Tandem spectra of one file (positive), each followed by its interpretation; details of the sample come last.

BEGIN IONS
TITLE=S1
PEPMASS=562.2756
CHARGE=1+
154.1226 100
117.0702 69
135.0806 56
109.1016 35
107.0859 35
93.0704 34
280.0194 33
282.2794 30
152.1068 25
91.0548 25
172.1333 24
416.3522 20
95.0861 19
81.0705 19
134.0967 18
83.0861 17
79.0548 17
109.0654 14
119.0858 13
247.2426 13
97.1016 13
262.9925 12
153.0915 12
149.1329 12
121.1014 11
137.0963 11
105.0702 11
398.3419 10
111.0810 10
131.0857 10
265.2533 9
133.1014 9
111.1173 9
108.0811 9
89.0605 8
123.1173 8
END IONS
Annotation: Low-mass fragments fit 172.1333 C9H18NO2+, 154.1226 C9H16NO+, 153.0915 C9H13O2+, 149.1329 C11H17+, 137.0963 C9H13O+, 135.0806 C9H11O+, 134.0967 C9H12N+, 133.1014 C10H13+, 131.0857 C10H11+, 123.1173 C9H15+, 121.1014 C9H13+, 119.0858 C9H11+, 117.0702 C9H9+, 111.1173 C8H15+, 111.0810 C7H11O+, 109.1016 C8H13+, 109.0654 C7H9O+, 108.0811 C7H10N+, 107.0859 C8H11+, 105.0702 C8H9+, 97.1016 C7H13+, 95.0861 C7H11+, 93.0704 C7H9+, 91.0548 C7H7+, 83.0861 C6H11+, 81.0705 C6H9+, 79.0548 C6H7+. Commonly read as 91.0548 (benzyl or tropylium), though other structures fit. Formula candidates: C28H40N3O9+ 0.32. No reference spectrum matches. RT = 693 s

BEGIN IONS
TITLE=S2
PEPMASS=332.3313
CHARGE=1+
332.3311 100 C23H42N+ (precursor)
91.0547 43 C7H7+
240.2685 29 C16H34N+ loss of C7H8
END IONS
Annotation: [M]+ of C23H42N: Benzyl-dimethyl-tetradecylammonium, CCCCCCCCCCCCCC[N+](C)(C)Cc1ccccc1, or an isomer much like it. Likely class: Benzene and substituted derivatives. RT = 698 s.
Chance of each structure for C23H42N [M]+: Benzyl-dimethyl-tetradecylammonium, CCCCCCCCCCCCCC[N+](C)(C)Cc1ccccc1: 0.97 | none of these: 0.03

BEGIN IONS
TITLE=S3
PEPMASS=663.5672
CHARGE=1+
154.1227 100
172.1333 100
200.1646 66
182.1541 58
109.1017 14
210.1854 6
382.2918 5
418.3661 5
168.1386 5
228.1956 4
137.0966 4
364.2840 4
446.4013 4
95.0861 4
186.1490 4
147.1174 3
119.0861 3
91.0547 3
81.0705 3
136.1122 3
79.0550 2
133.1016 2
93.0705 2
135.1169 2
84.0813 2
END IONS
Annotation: Formula candidates: C40H75N2O5+ 0.76. Under C40H75N2O5+: fragment formulas: 228.1956 C13H26NO2+, 210.1854 C13H24NO+, 200.1646 C11H22NO2+, 182.1541 C11H20NO+, 172.1333 C9H18NO2+, 168.1386 C10H18NO+, 154.1227 C9H16NO+, 137.0966 C9H13O+, 109.1017 C8H13+. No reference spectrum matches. RT = 699 s

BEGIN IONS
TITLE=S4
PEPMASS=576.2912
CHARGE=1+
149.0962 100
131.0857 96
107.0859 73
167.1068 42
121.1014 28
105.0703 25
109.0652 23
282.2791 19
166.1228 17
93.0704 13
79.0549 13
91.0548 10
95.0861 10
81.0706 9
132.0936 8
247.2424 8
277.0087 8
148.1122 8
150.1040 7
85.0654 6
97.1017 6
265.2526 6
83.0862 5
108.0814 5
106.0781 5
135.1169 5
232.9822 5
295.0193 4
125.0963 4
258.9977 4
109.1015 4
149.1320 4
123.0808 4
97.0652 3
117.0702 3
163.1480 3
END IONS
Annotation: Low-mass fragments fit 166.1228 C10H16NO+, 149.0962 C10H13O+, 148.1122 C10H14N+, 135.1169 C10H15+, 131.0857 C10H11+, 121.1014 C9H13+, 109.0652 C7H9O+, 108.0814 C7H10N+, 107.0859 C8H11+, 105.0703 C8H9+, 97.1017 C7H13+, 95.0861 C7H11+, 93.0704 C7H9+, 91.0548 C7H7+, 85.0654 C5H9O+, 83.0862 C6H11+, 79.0549 C6H7+. Formula candidates: C29H42N3O9+ 0.46. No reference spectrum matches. RT = 700 s

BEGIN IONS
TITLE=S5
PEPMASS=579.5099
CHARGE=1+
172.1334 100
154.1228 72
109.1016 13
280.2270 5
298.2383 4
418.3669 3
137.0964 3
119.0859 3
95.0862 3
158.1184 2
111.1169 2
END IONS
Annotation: Formula candidates: C35H67N2O4+ 0.72. Under C35H67N2O4+: fragment formulas: 280.2270 C17H30NO2+, 172.1334 C9H18NO2+, 154.1228 C9H16NO+, 109.1016 C8H13+. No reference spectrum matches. RT = 703 s

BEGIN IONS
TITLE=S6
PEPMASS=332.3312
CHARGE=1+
332.3312 100 C23H42N+ (precursor)
91.0548 43 C7H7+
240.2686 29 C16H34N+ loss of C7H8
END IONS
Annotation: [M]+ of C23H42N: Benzyl-dimethyl-tetradecylammonium, CCCCCCCCCCCCCC[N+](C)(C)Cc1ccccc1, or an isomer much like it. Likely class: Benzene and substituted derivatives. RT = 704 s.
Chance of each structure for C23H42N [M]+: Benzyl-dimethyl-tetradecylammonium, CCCCCCCCCCCCCC[N+](C)(C)Cc1ccccc1: 0.97 | none of these: 0.03

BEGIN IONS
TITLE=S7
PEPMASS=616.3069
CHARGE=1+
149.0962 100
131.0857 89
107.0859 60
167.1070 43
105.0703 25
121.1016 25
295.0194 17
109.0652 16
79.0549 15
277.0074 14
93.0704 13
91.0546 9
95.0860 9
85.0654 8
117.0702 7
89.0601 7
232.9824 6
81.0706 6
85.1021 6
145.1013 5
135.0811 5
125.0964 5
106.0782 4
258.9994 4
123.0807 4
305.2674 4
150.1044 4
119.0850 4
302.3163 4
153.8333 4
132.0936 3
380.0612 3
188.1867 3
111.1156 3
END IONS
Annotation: Low-mass fragments fit 167.1070 C10H15O2+, 149.0962 C10H13O+, 131.0857 C10H11+, 121.1016 C9H13+, 117.0702 C9H9+, 109.0652 C7H9O+, 107.0859 C8H11+, 105.0703 C8H9+, 95.0860 C7H11+, 93.0704 C7H9+, 91.0546 C7H7+, 89.0601 C4H9O2+, 85.0654 C5H9O+, 79.0549 C6H7+. No formula scored well. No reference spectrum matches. RT = 704 s

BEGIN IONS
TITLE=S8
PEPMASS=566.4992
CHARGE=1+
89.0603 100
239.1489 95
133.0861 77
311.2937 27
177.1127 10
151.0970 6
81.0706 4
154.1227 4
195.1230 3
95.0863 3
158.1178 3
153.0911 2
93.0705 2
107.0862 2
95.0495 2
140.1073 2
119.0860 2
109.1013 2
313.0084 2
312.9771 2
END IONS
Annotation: Low-mass fragments fit 151.0970 C6H15O4+, 133.0861 C6H13O3+, 89.0603 C4H9O2+. Commonly read as 133.0861 (polyethylene glycol unit), 89.0603 (polyethylene glycol unit), though other structures fit. No formula scored well. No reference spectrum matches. RT = 705 s

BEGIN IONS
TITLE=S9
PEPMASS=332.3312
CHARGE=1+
332.3311 100 C23H42N+ (precursor)
91.0547 46 C7H7+
240.2685 30 C16H34N+ loss of C7H8
END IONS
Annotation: [M]+ of C23H42N: Benzyl-dimethyl-tetradecylammonium, CCCCCCCCCCCCCC[N+](C)(C)Cc1ccccc1, or an isomer much like it. Likely class: Benzene and substituted derivatives. RT = 710 s.
Chance of each structure for C23H42N [M]+: Benzyl-dimethyl-tetradecylammonium, CCCCCCCCCCCCCC[N+](C)(C)Cc1ccccc1: 0.97 | none of these: 0.03

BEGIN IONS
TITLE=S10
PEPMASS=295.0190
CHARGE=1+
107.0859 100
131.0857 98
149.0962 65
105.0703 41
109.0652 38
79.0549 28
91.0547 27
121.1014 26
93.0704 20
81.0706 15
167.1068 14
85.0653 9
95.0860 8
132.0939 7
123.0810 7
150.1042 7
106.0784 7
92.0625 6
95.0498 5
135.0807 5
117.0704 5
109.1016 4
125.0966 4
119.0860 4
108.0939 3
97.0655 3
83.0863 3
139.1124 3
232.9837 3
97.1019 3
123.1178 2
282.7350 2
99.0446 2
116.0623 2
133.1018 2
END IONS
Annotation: Low-mass fragments fit 93.0704 C7H9+, 91.0547 C7H7+, 85.0653 C5H9O+, 79.0549 C6H7+. Commonly read as 91.0547 (benzyl or tropylium), though other structures fit. No formula scored well. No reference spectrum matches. RT = 710 s

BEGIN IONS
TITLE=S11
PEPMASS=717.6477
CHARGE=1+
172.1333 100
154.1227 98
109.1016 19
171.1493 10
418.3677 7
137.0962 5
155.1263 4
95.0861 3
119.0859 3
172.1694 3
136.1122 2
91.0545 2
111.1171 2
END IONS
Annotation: Low-mass fragments fit 172.1333 C9H18NO2+, 171.1493 C9H19N2O+, 154.1227 C9H16NO+, 109.1016 C8H13+. No formula scored well. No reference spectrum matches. RT = 711 s

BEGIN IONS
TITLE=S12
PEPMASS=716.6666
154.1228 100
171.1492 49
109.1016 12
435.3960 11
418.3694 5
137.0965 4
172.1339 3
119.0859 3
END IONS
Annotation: Low-mass fragments fit 171.1492 C9H19N2O+, 154.1228 C9H16NO+, 109.1016 C8H13+. Formula candidates: C45H86N3O3+ 0.32. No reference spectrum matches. RT = 712 s

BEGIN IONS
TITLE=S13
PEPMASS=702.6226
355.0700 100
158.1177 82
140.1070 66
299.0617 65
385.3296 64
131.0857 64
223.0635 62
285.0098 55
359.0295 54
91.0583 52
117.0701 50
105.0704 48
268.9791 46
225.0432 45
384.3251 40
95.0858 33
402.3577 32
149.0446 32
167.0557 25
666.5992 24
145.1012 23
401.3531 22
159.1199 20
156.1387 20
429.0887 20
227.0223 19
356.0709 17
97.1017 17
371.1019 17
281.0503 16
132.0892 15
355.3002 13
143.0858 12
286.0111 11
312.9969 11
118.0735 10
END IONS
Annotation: Low-mass fragments fit 158.1177 C8H16NO2+, 156.1387 C9H18NO+, 149.0446 C5H9O5+, 145.1012 C11H13+, 143.0858 C11H11+, 140.1070 C8H14NO+, 131.0857 C10H11+, 117.0701 C9H9+, 105.0704 C8H9+, 97.1017 C7H13+, 95.0858 C7H11+. No formula scored well. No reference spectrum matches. RT = 714 s

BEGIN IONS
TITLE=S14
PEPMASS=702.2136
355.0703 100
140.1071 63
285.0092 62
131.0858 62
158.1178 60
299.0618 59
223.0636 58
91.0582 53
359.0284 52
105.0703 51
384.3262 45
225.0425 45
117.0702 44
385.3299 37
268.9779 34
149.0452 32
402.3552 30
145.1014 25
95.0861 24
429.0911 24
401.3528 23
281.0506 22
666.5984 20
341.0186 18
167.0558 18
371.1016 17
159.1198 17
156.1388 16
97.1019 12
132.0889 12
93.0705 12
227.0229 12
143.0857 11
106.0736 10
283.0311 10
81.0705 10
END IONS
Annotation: Low-mass fragments fit 158.1178 C8H16NO2+, 156.1388 C9H18NO+, 149.0452 C5H9O5+, 145.1014 C11H13+, 143.0857 C11H11+, 140.1071 C8H14NO+, 131.0858 C10H11+, 117.0702 C9H9+, 105.0703 C8H9+, 97.1019 C7H13+, 95.0861 C7H11+, 93.0705 C7H9+, 81.0705 C6H9+. No formula scored well. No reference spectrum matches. RT = 715 s

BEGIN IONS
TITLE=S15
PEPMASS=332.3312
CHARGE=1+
332.3312 100 C23H42N+ (precursor)
91.0548 40 C7H7+
240.2686 26 C16H34N+ loss of C7H8
END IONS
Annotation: [M]+ of C23H42N: Benzyl-dimethyl-tetradecylammonium, CCCCCCCCCCCCCC[N+](C)(C)Cc1ccccc1, or an isomer much like it. Likely class: Benzene and substituted derivatives. RT = 716 s.
Chance of each structure for C23H42N [M]+: Benzyl-dimethyl-tetradecylammonium, CCCCCCCCCCCCCC[N+](C)(C)Cc1ccccc1: 0.97 | none of these: 0.03

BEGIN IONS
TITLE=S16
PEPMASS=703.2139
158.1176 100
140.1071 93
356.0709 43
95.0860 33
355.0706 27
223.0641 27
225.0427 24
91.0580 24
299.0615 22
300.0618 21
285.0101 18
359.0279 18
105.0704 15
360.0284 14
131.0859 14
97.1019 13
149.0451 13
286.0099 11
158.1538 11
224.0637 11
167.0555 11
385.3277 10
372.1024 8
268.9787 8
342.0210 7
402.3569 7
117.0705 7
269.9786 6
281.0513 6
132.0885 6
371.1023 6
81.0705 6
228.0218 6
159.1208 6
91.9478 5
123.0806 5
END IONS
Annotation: Reads as siloxane background ion. This scan alone may not settle the call. RT = 718 s

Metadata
Source given for the study: environmental samples
MS platform: Q Exactive
Preparation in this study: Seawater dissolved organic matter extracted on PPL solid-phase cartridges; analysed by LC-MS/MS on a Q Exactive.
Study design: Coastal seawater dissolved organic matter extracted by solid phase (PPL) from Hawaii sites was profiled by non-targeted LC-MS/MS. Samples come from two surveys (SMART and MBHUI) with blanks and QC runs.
Setting: coastal survey (MBHUI)
Material: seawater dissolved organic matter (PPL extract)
Extract: PPL solid phase extraction
Project: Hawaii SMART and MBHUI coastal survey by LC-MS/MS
